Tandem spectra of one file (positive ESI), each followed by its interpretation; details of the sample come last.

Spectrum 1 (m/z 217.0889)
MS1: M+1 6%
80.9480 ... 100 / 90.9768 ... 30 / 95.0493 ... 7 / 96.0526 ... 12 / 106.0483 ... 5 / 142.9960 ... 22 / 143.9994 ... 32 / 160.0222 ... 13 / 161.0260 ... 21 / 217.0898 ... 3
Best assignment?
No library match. Formula: undetermined. Precursor loses C4H8 to 161.0260. Low-mass fragments fit 95.0493 C6H7O+. tR 12.7 min. CE 30.

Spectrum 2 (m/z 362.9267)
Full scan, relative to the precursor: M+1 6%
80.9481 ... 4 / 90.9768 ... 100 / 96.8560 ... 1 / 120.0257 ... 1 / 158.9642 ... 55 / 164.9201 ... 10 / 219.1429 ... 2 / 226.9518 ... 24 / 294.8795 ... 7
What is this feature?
Reads as salt cluster ion (C5H5O10Na6+). tR 12.8 min. CE 30.

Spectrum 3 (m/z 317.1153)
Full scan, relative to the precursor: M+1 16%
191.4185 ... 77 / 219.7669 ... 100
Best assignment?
Ion formula C16H22KO4+; adduct and structure open. Another ion of the same compound would help confirm this. Some main peaks are unassigned, so the spectrum may be mixed. tR 12.8 min. CE 30.

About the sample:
Organism or sample type: Arabidopsis thaliana
Mass spectrometer: Thermo Q Exactive HF hybrid Orbitrap
Method: lipidomics, CSH C18, positive mode
Material: plant tissue
Project: Arabidopsis Nit1 knockout metabolomics
